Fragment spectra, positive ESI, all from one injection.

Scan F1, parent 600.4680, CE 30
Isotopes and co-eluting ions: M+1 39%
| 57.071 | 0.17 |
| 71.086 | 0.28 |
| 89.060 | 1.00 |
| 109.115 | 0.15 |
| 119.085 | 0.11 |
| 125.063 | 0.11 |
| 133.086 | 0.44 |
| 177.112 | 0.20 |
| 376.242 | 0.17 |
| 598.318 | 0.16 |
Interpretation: [M+NH4]+ of C30H62O10; probably Polidocanol, CCCCCCCCCCCCOCCOCCOCCOCCOCCOCCOCCOCCOCCO or a near isomer. Confidence 0.76. Retention 97 s.
Candidates for C30H62O10 [M+NH4]+, with the chance of each: Polidocanol, CCCCCCCCCCCCOCCOCCOCCOCCOCCOCCOCCOCCOCCO (0.76); none of these (0.24)
Fragment ions: 57.071: C4H9+; 71.086: C5H11+; 89.060: C4H9O2+; 119.085: C9H11+; 133.086: C6H13O3+; 177.112: C8H17O4+

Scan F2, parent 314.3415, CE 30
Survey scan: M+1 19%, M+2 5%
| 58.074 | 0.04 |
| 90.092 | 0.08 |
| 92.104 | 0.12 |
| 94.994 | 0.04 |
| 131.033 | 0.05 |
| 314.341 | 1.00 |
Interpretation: The ion is C20H44NO+. This scan alone may not settle the call. Retention 98 s.

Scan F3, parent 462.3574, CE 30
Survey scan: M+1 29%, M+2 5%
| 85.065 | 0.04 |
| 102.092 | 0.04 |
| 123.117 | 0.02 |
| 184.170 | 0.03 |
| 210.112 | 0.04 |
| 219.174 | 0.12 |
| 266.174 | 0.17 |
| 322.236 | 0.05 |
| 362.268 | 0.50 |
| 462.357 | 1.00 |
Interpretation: The ion is C28H48NO4+. This scan alone may not settle the call. Retention 99 s.

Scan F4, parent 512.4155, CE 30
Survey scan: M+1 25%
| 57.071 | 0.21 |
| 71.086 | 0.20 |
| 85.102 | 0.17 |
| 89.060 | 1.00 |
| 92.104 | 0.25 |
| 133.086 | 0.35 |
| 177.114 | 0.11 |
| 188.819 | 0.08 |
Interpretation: [M+NH4]+ of C26H54O8; a weak lead is Dodecylheptaglycol, CCCCCCCCCCCCOCCOCCOCCOCCOCCOCCOCCO or something close to it. Class: Organooxygen compounds. Confidence 0.51. Retention 99 s.
Candidates for C26H54O8 [M+NH4]+, with the chance of each: Dodecylheptaglycol, CCCCCCCCCCCCOCCOCCOCCOCCOCCOCCOCCO (0.51); none of these (0.49)
Fragment ions: 57.071: C4H9+; 71.086: C5H11+; 85.102: C6H13+; 89.060: C4H9O2+; 133.086: C6H13O3+; 177.114: C8H17O4+

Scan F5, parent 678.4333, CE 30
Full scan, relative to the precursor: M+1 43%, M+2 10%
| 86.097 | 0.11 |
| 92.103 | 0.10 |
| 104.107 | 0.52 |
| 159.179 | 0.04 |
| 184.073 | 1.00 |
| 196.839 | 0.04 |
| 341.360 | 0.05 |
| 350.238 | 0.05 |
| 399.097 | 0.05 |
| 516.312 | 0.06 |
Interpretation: Candidate ion formulas, none certain: C34H65NO10P+ (68% of fragment height). If right, neutral C34H64NO10P, [M+H]+. If C34H65NO10P+: peaks explained: 516.312 C26H47NO7P+, 184.073 C5H15NO4P+, 104.107 C5H14NO+, 86.097 C5H12N+. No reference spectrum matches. Retention 104 s.

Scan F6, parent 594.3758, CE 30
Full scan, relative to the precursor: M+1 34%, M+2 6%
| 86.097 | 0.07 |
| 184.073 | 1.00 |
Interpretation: Tentatively the lipid PC 21:1;O (C29H56NO9P, [M+H]+). Confidence 0.54. Retention 103 s.
Fragment ions: 86.097: C5H12N+; 184.073: C5H15NO4P+

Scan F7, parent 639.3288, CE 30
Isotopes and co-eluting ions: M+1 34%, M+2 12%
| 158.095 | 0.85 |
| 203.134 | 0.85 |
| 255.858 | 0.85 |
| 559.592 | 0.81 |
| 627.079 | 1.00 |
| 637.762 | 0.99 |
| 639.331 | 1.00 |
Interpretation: Tentative composition C35H52KO8+. This ion alone may not settle the call. Some main peaks are unassigned, so the spectrum may be mixed. Retention 99 s.

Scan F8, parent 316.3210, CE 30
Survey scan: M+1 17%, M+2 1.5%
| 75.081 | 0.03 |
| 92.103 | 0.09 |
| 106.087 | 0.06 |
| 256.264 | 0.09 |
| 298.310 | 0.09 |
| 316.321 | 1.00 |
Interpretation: The ion is C19H42NO2+. Retention 96 s.

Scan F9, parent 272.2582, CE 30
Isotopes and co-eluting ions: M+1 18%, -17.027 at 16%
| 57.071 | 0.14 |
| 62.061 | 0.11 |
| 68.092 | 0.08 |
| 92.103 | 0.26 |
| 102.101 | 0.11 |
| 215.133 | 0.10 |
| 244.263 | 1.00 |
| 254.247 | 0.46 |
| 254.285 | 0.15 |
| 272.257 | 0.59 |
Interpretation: Losses from the precursor: CO to 244.263. By mass alone: 62.061 C2H8NO+. No confident formula. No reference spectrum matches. Retention 100 s.

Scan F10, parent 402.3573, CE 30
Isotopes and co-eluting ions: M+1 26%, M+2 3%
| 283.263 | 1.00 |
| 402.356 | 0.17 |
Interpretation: Tentative composition C23H48NO4+. Retention 103 s.

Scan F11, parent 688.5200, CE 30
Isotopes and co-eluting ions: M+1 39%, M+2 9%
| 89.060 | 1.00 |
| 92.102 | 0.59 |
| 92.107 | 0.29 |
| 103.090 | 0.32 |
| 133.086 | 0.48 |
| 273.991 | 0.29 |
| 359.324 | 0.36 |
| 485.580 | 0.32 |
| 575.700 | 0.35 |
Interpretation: Tentative composition C34H74NO12+. Some main peaks are unassigned, so the spectrum may be mixed. Retention 95 s.

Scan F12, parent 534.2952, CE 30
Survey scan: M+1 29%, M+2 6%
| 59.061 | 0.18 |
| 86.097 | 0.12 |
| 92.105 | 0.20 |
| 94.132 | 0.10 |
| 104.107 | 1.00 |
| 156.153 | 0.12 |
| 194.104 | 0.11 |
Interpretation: Tentatively the lipid LPC 16:0 (C24H50NO7P, [M+K]+). This ion alone may not settle the call. Confidence 0.57. Retention 103 s.
Fragment ions: 86.097: C5H12N+; 104.107: C5H14NO+

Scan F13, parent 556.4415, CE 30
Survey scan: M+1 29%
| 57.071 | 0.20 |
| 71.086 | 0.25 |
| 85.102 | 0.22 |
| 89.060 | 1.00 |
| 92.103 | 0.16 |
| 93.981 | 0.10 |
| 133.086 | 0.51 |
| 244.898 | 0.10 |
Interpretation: [M+NH4]+ of C28H58O9; probably Octaethylene glycol monododecyl ether, CCCCCCCCCCCCOCCOCCOCCOCCOCCOCCOCCOCCO or a near isomer. Confidence 0.73. Retention 98 s.
Candidates for C28H58O9 [M+NH4]+, with the chance of each: Octaethylene glycol monododecyl ether, CCCCCCCCCCCCOCCOCCOCCOCCOCCOCCOCCOCCO (0.73); none of these (0.27)
Fragment ions: 57.071: C4H9+; 71.086: C5H11+; 85.102: C6H13+; 89.060: C4H9O2+; 133.086: C6H13O3+

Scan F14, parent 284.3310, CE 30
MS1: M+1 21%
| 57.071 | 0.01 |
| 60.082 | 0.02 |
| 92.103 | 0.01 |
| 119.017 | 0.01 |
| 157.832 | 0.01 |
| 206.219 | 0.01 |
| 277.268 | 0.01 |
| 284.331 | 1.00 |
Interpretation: The ion is C19H42N+. Retention 99 s.

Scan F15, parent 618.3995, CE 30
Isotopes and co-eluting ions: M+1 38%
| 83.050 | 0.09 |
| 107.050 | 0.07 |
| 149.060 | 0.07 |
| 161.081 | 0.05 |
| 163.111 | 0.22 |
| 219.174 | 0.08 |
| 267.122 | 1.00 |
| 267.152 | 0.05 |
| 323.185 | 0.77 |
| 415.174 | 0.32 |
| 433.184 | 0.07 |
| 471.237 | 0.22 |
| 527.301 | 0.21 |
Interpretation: Ion C35H56NO8+, likely [M+NH4]+ of C35H52O8; structure open. Retention 99 s.

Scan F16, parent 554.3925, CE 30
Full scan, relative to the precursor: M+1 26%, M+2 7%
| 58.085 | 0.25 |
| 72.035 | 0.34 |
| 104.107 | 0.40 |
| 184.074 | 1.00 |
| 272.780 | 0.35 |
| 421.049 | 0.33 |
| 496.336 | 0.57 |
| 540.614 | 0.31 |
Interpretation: Tentative composition C26H57N3O7P+. This scan alone may not settle the call. Retention 103 s.

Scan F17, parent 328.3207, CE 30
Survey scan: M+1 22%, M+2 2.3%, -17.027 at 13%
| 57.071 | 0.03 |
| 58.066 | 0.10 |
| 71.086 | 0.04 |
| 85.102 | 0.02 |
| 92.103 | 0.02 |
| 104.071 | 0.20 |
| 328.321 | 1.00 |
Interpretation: [M+H]+ of C20H41NO2; probably carboxymethyl-hexadecyl-dimethylazanium, CCCCCCCCCCCCCCCC[N+](C)(C)CC(=O)[O-] or a near isomer. Class: Carboxylic acids and derivatives. Confidence 0.80. Retention 99 s.
Candidates for C20H41NO2 [M+H]+, with the chance of each: carboxymethyl-hexadecyl-dimethylazanium, CCCCCCCCCCCCCCCC[N+](C)(C)CC(=O)[O-] (0.80); none of these (0.20)
Fragment ions: 57.071: C4H9+; 58.066: C3H8N+; 71.086: C5H11+; 85.102: C6H13+; 104.071: C4H10NO2+; 328.321: C20H42NO2+ (precursor)

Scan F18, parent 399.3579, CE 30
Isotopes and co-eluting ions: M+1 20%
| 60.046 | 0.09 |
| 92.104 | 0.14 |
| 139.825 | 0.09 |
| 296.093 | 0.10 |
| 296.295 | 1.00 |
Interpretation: [M+H]+ of C23H46N2O3; a weak lead is pendecamaine, CCCCCCCCCCCCCCCC(=O)NCCC[N+](C)(C)CC(=O)[O-] or something close to it. Confidence 0.60. Retention 102 s.
Candidates for C23H46N2O3 [M+H]+, with the chance of each: pendecamaine, CCCCCCCCCCCCCCCC(=O)NCCC[N+](C)(C)CC(=O)[O-] (0.60); none of these (0.40)
Fragment ions: 296.295: C19H38NO+ loss of C4H9NO2

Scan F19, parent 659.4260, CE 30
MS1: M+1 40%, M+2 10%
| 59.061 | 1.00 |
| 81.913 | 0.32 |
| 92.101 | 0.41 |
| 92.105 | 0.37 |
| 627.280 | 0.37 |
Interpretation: Tentative composition C37H59N2O8+. This ion alone may not settle the call. Some main peaks are unassigned, so the spectrum may be mixed. Retention 101 s.

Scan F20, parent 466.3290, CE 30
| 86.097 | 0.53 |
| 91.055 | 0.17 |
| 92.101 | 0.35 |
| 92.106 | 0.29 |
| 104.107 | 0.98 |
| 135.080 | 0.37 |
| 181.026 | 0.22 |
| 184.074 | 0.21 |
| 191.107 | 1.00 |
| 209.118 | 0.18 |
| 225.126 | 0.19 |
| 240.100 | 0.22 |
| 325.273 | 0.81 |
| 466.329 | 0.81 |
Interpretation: Tentatively the lipid LPC O-15:1 (C23H48NO6P, [M+H]+). Confidence 0.53. The spectrum may be mixed. Retention 98 s.
Fragment ions: 86.097: C5H12N+; 91.055: C7H7+; 104.107: C5H14NO+; 135.080: C9H11O+; 181.026: C5H10O5P+; 184.074: C5H15NO4P+; 191.107: C12H15O2+; 209.118: C12H17O3+; 225.126: C9H22O4P+; 240.100: C8H19NO5P+; 466.329: C23H49NO6P+ (precursor)

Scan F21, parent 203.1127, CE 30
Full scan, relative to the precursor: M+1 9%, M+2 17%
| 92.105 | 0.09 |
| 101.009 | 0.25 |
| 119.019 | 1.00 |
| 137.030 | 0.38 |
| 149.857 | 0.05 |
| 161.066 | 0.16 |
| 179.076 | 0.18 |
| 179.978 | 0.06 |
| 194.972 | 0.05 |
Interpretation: Likely magnesium adduct ion: MgC8H19O4+. Confidence 0.80. Retention 97 s.

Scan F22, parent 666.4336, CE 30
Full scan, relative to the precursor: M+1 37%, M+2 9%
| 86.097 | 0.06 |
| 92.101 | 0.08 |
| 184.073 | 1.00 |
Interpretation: Tentatively the lipid PC 25:1;O2 (C33H64NO10P, [M+H]+). This scan alone may not settle the call. Confidence 0.63. Retention 100 s.
Fragment ions: 86.097: C5H12N+; 184.073: C5H15NO4P+

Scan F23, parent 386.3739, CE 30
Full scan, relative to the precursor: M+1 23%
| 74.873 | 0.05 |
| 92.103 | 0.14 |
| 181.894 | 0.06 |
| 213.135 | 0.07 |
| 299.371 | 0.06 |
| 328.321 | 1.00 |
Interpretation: Candidate ion formulas, none certain: C22H48N3O2+ (43% of fragment height). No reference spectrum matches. Retention 100 s.

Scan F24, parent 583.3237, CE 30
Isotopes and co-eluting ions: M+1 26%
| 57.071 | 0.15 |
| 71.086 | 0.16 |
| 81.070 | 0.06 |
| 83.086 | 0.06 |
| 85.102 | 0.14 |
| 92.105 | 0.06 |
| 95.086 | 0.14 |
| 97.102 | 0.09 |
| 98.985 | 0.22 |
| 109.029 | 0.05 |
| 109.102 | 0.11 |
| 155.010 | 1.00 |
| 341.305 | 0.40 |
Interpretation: Likely the lipid LPI 18:0 (C27H53O12P, [M+H-H2O]+). Confidence 0.83. Retention 104 s.
Fragment ions: 57.071: C4H9+; 71.086: C5H11+; 81.070: C6H9+; 83.086: C6H11+; 85.102: C6H13+; 95.086: C7H11+; 97.102: C7H13+; 98.985: H4O4P+; 109.029: C6H5O2+; 109.102: C8H13+; 155.010: C3H8O5P+; 341.305: C21H41O3+

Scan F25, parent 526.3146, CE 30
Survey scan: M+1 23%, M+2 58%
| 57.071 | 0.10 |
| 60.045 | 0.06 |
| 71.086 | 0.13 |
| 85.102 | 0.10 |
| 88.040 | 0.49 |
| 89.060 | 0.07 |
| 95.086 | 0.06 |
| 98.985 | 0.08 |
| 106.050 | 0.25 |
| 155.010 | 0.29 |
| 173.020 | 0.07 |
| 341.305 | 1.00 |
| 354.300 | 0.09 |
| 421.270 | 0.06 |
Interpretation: The ion is C24H49NO9P+. Confidence 1.00. Retention 104 s.
Fragment ions: 57.071: C4H9+; 60.045: C2H6NO+; 71.086: C5H11+; 85.102: C6H13+; 88.040: C3H6NO2+; 89.060: C4H9O2+; 95.086: C7H11+; 98.985: H4O4P+; 106.050: C3H8NO3+; 155.010: C3H8O5P+

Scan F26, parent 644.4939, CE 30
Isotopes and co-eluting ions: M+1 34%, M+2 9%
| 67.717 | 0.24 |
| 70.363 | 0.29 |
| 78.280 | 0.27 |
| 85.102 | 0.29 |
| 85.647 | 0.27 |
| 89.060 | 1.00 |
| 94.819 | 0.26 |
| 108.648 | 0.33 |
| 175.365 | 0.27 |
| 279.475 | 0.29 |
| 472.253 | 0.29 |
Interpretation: [M+NH4]+ of C32H66O11; a weak lead is CCCCCCCCCCCCOCCOCCOCCOCCOCCOCCOCCOCCOCCOCCO or something close to it. Some main peaks are unassigned, so the spectrum may be mixed. Retention 97 s.

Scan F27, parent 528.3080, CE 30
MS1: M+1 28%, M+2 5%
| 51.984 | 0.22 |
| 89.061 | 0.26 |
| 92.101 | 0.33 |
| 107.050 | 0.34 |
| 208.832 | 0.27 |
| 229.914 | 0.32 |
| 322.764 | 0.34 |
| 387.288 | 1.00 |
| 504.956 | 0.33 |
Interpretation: The ion is C27H47NO7P+. This scan alone may not settle the call. Some main peaks are unassigned, so the spectrum may be mixed. Retention 99 s.

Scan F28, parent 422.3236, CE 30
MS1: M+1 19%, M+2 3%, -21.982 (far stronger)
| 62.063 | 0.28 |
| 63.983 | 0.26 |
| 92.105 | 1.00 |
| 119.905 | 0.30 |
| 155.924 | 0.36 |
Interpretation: The ion is C23H45NNaO4+. This ion alone may not settle the call. Some main peaks are unassigned, so the spectrum may be mixed. Retention 98 s.

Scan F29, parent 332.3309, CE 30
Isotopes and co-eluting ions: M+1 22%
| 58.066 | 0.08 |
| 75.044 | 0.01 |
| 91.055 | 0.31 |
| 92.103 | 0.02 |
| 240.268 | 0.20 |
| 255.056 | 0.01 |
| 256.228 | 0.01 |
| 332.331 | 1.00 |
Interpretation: [M]+ of C23H42N; a weak lead is Benzyl-dimethyl-tetradecylammonium, CCCCCCCCCCCCCC[N+](C)(C)Cc1ccccc1 or something close to it. Class: Benzene and substituted derivatives. This scan alone may not settle the call. Confidence 0.53. Retention 95 s.
Candidates, with the chance of each: Benzyl-dimethyl-tetradecylammonium, CCCCCCCCCCCCCC[N+](C)(C)Cc1ccccc1 as [M]+ (0.53); Piptamine(antibiotic), CCCCCCCCCCCCCCCN(C)Cc1ccccc1 as [M+H]+ (0.05); N-benzylhexadecan-1-amine, CCCCCCCCCCCCCCCCNCc1ccccc1 as [M+H]+ (0.05); none of these (0.37)
Fragment ions: 58.066: C3H8N+; 91.055: C7H7+; 332.331: C23H42N+ (precursor)

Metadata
Sample origin: Homo sapiens
Mass spectrometer: Thermo Q Exactive Orbitrap
Material: cultured CD34+-derived reticulocytes
Extract: MeOH:MeCN:H2O (5:3:2)
Method: lipidomics, positive mode
Project: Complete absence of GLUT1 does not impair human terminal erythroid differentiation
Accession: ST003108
